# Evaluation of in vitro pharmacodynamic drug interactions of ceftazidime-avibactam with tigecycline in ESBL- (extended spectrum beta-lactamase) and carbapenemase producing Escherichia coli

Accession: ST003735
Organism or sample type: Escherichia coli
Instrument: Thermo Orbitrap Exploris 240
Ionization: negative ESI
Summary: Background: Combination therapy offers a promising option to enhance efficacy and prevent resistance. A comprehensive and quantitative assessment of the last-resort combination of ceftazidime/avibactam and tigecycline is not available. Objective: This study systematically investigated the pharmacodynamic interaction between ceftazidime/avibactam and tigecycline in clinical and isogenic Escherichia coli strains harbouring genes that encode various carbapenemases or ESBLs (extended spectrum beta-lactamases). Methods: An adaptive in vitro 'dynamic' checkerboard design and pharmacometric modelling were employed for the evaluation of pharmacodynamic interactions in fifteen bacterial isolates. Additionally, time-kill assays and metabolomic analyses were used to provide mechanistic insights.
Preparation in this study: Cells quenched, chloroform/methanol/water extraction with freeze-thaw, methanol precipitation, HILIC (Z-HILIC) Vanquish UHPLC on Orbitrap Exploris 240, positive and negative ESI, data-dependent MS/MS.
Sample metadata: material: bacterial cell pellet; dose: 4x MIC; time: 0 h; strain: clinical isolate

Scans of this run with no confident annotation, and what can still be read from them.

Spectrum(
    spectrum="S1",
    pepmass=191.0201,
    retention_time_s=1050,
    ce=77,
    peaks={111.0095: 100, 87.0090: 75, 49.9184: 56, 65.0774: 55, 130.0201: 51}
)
Likely Citric acid, O=C(O)CC(O)(CC(=O)O)C(=O)O or a close isomer (C6H8O7, [M-H]-). Class: Carboxylic acids and derivatives.
Ranked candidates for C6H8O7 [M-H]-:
Citric acid, O=C(O)CC(O)(CC(=O)O)C(=O)O, p=0.48
2-(dioxiran-3-ylmethyl)-2-hydroxybutanedioic acid, O=C(O)CC(O)(CC1OO1)C(=O)O, p=0.05
4,5-dehydro-glucuronic acid, O=C(O)C1=C(O)C(O)C(O)C(O)O1, p=0.04
not listed, p=0.43
Peaks:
87.0090: C3H3O3-
111.0095: C5H3O3- loss of CH4O4

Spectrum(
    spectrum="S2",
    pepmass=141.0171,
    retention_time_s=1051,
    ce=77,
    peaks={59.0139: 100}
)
Best ion formula, uncertain: C4H6NaO4-. Another ion of the same compound would help confirm this.
Peaks:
59.0139: C2H3O2- loss of C2H3NaO2

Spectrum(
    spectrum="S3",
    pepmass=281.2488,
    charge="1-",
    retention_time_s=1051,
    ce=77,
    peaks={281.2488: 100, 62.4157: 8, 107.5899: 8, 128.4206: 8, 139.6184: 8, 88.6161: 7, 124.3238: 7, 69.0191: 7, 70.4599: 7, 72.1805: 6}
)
Composition C18H33O2-; not identified further. This scan alone may not settle the call.

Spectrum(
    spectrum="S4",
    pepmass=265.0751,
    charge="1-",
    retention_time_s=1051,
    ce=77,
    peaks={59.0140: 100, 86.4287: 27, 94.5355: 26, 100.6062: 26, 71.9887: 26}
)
Composition C10H17O6S-; not identified further. This scan alone may not settle the call. Much of the strong signal is not assigned to this ion.

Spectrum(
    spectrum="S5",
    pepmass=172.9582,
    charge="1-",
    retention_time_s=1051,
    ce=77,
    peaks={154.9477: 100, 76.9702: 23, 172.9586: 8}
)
Likely inorganic or metal-containing ion.

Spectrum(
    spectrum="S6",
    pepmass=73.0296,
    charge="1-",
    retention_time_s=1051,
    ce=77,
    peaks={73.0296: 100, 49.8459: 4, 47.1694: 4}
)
Best ion formula, uncertain: C3H5O2-. This scan alone may not settle the call.

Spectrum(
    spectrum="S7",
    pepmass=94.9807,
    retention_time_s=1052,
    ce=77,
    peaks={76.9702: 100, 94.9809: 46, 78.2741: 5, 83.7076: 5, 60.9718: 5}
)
Ion CH3O3S-, likely [M-H]- of CH4O3S; structure open. This scan alone may not settle the call.
Ranked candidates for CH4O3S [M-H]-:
Methanesulfonic acid, CS(=O)(=O)O, p=0.29
C=S(=O)(O)O, p=0.05
hydroxymethanesulfinic acid, O=S(O)CO, p=0.03
not listed, p=0.63
Peaks:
76.9702: CHO2S- loss of H2O
94.9809: precursor

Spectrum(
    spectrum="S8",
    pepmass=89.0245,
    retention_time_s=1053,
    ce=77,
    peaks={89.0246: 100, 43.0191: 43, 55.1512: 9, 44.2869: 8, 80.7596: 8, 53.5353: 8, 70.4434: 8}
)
Composition C3H5O3-; not identified further. This scan alone may not settle the call.
Peaks:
43.0191: C2H3O- loss of CH2O2
89.0246: precursor

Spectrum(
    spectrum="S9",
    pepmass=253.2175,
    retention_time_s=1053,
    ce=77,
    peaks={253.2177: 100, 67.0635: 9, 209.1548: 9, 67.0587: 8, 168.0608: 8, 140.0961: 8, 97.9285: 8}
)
Best ion formula, uncertain: C16H29O2-.

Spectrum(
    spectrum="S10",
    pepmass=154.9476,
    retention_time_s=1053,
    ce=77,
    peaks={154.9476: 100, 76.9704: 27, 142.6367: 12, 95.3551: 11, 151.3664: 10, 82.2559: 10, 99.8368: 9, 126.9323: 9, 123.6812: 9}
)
Composition C2H3O4S2-; not identified further. This scan alone may not settle the call. The spectrum may be mixed.

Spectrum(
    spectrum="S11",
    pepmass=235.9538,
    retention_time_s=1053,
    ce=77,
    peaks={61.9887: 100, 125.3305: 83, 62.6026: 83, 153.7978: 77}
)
Likely inorganic or metal-containing ion. This scan alone may not settle the call.

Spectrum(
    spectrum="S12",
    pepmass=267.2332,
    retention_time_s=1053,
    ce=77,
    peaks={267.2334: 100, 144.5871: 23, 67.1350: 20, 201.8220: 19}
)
Best ion formula, uncertain: C17H31O2-. This scan alone may not settle the call.

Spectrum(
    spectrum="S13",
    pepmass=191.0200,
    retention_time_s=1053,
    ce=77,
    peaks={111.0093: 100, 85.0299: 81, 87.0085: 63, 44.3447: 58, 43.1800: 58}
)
Likely Citric acid, O=C(O)CC(O)(CC(=O)O)C(=O)O or a close isomer (C6H8O7, [M-H]-).
Ranked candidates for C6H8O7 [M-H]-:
Citric acid, O=C(O)CC(O)(CC(=O)O)C(=O)O, p=0.45
not listed, p=0.55
Peaks:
85.0299: C4H5O2-
87.0085: C3H3O3-
111.0093: C5H3O3- loss of CH4O4

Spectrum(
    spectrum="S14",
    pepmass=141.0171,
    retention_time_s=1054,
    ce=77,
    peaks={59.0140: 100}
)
Best ion formula, uncertain: C4H6NaO4-. Another ion of the same compound would help confirm this.
Peaks:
59.0140: C2H3O2- loss of C2H3NaO2

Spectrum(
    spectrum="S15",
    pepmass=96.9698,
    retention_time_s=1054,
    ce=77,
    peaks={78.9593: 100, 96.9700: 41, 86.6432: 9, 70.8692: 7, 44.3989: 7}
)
Best ion formula, uncertain: CH2ClO3-. This scan alone may not settle the call.
Ranked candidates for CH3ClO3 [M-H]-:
chloromethanetriol, OC(O)(O)Cl, p=0.22
not listed, p=0.78
Peaks:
78.9593: CClO2- loss of H2O
96.9700: precursor

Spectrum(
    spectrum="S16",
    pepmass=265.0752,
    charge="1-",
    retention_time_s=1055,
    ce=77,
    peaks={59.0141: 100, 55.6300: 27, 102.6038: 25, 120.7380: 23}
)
Composition C10H17O6S-; not identified further. This scan alone may not settle the call.
Peaks:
59.0141: C2H3O2-

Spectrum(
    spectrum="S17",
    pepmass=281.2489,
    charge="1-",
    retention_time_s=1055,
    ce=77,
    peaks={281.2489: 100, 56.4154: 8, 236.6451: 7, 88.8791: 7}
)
Composition C18H33O2-; not identified further. This scan alone may not settle the call.

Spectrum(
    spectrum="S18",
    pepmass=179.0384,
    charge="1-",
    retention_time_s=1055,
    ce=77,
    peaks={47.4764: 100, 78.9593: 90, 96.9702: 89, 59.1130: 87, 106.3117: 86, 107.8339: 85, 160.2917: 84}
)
Likely inorganic or metal-containing ion. This scan alone may not settle the call.

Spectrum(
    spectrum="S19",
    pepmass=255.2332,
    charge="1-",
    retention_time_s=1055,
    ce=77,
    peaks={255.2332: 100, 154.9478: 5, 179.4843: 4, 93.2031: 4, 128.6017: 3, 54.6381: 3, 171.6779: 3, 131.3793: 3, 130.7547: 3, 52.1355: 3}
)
Composition C16H31O2-; not identified further. This scan alone may not settle the call.

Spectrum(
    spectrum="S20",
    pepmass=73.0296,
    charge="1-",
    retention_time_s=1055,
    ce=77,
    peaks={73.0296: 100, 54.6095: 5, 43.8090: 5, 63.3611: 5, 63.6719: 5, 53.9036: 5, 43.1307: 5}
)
Composition C3H5O2-; not identified further. This scan alone may not settle the call.

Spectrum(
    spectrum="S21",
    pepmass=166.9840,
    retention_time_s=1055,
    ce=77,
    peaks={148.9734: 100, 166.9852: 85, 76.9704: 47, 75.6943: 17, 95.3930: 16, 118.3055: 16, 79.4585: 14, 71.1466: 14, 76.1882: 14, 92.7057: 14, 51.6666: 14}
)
Likely inorganic or metal-containing ion.

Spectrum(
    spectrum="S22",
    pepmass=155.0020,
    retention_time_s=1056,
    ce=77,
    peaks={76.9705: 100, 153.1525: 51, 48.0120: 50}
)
Best ion formula, uncertain: C3H7O5S-.

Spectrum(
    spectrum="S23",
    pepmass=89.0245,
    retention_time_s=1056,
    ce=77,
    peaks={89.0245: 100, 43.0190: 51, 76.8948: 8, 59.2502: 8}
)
Composition C3H5O3-; not identified further. This scan alone may not settle the call.
Peaks:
43.0190: C2H3O- loss of CH2O2
89.0245: precursor

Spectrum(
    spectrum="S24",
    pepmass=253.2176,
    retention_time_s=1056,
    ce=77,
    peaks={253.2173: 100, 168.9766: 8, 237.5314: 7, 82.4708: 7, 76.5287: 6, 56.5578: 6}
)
Composition C16H29O2-; not identified further. This scan alone may not settle the call.

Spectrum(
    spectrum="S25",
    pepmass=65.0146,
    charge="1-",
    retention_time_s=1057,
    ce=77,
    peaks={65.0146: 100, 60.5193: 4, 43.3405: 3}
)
Best ion formula, uncertain: C3HN2-. This scan alone may not settle the call.

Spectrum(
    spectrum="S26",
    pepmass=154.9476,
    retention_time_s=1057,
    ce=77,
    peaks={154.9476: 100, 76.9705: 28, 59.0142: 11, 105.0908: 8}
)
Composition C2H3O4S2-; not identified further. This scan alone may not settle the call. The spectrum may be mixed.
Peaks:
59.0142: C2H3O2- loss of O2S2
76.9705: CHO2S- loss of CH2O2S
154.9476: precursor

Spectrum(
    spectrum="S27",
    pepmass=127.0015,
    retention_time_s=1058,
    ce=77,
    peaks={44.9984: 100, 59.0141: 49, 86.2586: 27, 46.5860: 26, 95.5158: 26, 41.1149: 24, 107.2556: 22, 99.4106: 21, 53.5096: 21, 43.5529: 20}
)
Reads as salt cluster ion (C3H4O4Na-).

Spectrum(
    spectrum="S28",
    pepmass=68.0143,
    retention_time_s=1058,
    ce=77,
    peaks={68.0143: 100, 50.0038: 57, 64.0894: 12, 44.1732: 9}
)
Ion C3H2NO-, likely [M-H]- of C3H3NO; structure open. This scan alone may not settle the call.
Peaks:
50.0038: C3N- loss of H2O
68.0143: precursor

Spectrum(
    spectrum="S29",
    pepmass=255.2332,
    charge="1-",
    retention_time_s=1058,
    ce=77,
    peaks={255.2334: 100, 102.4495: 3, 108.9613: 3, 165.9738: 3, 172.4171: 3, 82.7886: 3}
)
Best ion formula, uncertain: C16H31O2-. This scan alone may not settle the call.
